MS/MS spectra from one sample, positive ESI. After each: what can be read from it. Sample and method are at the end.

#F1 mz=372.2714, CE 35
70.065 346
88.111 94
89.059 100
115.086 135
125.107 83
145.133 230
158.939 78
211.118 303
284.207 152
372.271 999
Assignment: No formula scored well. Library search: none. RT = 9.8 min

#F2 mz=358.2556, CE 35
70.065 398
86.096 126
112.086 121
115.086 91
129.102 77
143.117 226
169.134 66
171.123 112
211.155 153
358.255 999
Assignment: No formula scored well. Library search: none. RT = 10.3 min

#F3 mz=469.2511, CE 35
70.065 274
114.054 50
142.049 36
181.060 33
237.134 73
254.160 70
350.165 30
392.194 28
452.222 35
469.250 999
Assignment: No formula scored well. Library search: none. RT = 10.2 min

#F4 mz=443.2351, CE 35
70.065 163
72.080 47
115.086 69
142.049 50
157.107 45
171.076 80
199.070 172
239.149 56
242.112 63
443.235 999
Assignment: No formula scored well. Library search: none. RT = 10.3 min

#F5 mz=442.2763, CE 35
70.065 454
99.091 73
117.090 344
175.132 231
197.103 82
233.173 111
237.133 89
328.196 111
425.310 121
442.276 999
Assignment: No formula scored well. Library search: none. The spectrum may be mixed. RT = 10.4 min

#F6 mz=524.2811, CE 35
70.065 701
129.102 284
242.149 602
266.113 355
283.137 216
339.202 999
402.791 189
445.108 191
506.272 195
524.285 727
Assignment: No formula scored well. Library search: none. RT = 10.4 min

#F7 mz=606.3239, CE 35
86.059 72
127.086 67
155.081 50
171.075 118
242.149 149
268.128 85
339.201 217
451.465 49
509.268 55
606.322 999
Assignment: No formula scored well. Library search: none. RT = 10.2 min

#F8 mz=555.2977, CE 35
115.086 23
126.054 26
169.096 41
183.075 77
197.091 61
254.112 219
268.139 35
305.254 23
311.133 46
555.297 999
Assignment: Formula candidates: C24H44N4NaO9+ (88% of fragment height). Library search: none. RT = 9.8 min

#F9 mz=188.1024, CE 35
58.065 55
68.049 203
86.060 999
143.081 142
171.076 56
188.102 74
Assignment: [M+H]+ of C7H13N3O3; a weak lead is N-(2-amino-2-oxoethyl)-4-hydroxypyrrolidine-2-carboxamide, NC(=O)CNC(=O)C1CC(O)CN1 or something close to it. RT = 9.8 min.
Annotated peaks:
- m/z 58.065 C3H8N+ (loss of C4H6N2O3)
- m/z 68.049 C4H6N+ (loss of C3H8N2O3)
- m/z 86.060 C4H8NO+ (loss of C3H6N2O2)
- m/z 143.081 C6H11N2O2+ (loss of CH3NO)
- m/z 171.076 C7H11N2O3+ (loss of NH3)
- m/z 188.102 C7H14N3O3+ precursor
Candidates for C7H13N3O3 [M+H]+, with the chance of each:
- N-(2-amino-2-oxoethyl)-4-hydroxypyrrolidine-2-carboxamide, NC(=O)CNC(=O)C1CC(O)CN1 67%
- something else 33%

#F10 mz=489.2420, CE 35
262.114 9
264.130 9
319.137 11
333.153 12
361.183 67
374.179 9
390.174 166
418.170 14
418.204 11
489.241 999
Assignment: No formula scored well. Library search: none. RT = 9.9 min

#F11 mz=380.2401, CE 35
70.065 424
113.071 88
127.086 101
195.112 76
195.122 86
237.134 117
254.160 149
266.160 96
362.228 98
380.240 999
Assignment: Neutral losses: H2O to 362.228. No formula scored well. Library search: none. RT = 10.3 min

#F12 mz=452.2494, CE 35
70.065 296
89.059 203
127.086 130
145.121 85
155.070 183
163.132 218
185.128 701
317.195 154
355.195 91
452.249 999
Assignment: No formula scored well. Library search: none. RT = 9.9 min

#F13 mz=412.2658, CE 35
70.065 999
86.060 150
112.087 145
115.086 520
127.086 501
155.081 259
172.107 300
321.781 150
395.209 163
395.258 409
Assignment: Best ion formula, uncertain: C20H39NNaO6+. A better scan would help confirm this. Much of the strong signal is not assigned to this ion. RT = 10.3 min

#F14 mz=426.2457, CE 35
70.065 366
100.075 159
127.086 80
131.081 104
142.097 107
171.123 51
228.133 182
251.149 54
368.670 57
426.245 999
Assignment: No formula scored well. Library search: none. RT = 10.0 min

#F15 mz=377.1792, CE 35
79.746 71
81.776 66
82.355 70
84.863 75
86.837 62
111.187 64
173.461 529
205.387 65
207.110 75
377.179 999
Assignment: Composition C16H26N4NaO5+; not identified further. This ion alone may not settle the call. RT = 9.8 min

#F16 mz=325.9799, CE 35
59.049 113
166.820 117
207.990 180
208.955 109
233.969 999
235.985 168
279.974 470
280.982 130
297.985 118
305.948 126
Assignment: Likely inorganic or metal-containing ion. RT = 10.2 min

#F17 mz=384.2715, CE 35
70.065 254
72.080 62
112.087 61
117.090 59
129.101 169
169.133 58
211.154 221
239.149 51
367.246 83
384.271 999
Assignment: Neutral losses: NH3 to 367.246. No formula scored well. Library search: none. RT = 10.1 min

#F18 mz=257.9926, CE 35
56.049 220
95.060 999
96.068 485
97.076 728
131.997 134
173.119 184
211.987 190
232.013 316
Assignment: Neutral losses: CH2O2 to 211.987. No formula scored well. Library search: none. RT = 10.2 min

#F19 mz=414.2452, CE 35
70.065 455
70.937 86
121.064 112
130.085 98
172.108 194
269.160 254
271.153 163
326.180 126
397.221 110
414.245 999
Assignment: No formula scored well. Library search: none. RT = 10.4 min

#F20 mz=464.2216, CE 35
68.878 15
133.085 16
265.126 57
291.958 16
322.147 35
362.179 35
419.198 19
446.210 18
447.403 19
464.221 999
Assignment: Neutral losses: H2O to 446.210, CH3NO to 419.198. No formula scored well. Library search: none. RT = 10.1 min

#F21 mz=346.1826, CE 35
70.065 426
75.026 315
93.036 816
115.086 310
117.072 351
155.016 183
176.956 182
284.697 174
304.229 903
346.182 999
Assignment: No formula scored well. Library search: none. RT = 10.5 min

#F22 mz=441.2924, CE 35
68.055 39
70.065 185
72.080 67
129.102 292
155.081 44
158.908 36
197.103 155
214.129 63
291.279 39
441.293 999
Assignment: No formula scored well. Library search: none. RT = 10.4 min

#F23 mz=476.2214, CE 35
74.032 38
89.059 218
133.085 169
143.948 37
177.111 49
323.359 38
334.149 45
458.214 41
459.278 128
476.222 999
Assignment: No formula scored well. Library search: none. RT = 10.4 min

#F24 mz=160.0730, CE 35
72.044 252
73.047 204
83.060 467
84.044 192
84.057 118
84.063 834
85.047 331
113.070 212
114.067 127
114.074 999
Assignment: No formula scored well. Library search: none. The spectrum may be mixed. RT = 10.2 min

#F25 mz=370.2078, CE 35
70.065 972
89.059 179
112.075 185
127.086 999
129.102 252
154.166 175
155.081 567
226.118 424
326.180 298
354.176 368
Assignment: No formula scored well. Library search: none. RT = 9.8 min

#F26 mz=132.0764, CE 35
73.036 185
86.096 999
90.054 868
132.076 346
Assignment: Best ion formula, uncertain: C4H10N3O2+. RT = 9.8 min

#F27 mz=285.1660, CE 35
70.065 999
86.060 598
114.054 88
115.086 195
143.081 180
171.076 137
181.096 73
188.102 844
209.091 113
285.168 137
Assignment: No formula scored well. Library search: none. The spectrum may be mixed. RT = 9.9 min

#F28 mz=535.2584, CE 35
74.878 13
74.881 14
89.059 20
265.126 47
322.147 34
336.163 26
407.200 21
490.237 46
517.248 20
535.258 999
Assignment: Neutral losses: H2O to 517.248, CH3NO to 490.237. Formula candidates: C22H39N4O11+ (50% of fragment height). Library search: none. RT = 9.9 min

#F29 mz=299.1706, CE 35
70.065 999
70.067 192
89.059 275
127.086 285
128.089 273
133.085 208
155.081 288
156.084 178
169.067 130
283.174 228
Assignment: Best ion formula, uncertain: C13H23N4O4+. A better scan would help confirm this. RT = 9.9 min.
Annotated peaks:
- m/z 70.065 C4H8N+
- m/z 89.059 C4H9O2+
- m/z 127.086 C6H11N2O+ (loss of C7H12N2O3)
- m/z 133.085 C6H13O3+ (loss of C7H10N4O)
- m/z 155.081 C7H11N2O2+ (loss of C6H12N2O2)

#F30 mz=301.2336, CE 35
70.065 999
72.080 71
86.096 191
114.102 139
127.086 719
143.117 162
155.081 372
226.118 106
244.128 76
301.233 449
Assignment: No formula scored well. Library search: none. The spectrum may be mixed. RT = 10.0 min

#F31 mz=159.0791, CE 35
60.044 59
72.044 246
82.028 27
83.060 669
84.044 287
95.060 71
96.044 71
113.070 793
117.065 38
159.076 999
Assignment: No formula scored well. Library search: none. The spectrum may be mixed. RT = 10.2 min

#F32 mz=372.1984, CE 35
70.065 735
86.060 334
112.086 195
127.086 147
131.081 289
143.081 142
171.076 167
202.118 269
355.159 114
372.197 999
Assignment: No formula scored well. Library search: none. RT = 10.4 min

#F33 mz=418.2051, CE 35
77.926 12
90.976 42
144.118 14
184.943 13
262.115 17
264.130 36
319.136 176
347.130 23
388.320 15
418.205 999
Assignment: C18H29N5NaO5+; most likely C18H29N5O5 as [M+Na]+. No structure assigned. This ion alone may not settle the call. RT = 9.8 min.
Annotated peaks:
- m/z 262.115 C11H17N3NaO3+ (loss of C7H12N2O2)
- m/z 264.130 C11H19N3NaO3+ (loss of C7H10N2O2)
- m/z 319.136 C13H20N4NaO4+ (loss of C5H9NO)
- m/z 347.130 C14H20N4NaO5+ (loss of C4H9N)
- m/z 418.205 C18H29N5NaO5+ precursor

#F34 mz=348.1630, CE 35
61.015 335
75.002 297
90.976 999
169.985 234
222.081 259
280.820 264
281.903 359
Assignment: Best ion formula, uncertain: C14H23N5NaO4+. This ion alone may not settle the call. Much of the strong signal is not assigned to this ion. RT = 9.9 min

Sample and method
Organism or sample type: Homo sapiens
Instrument: Obitrap ID-X Tribrid
Sample metadata: time: 834 days post-mortem; clinical group: deceased body donor; method: HILIC, positive ESI, metabolomics; material: tibial bone; decomposition stage: Skeletonised
Dataset: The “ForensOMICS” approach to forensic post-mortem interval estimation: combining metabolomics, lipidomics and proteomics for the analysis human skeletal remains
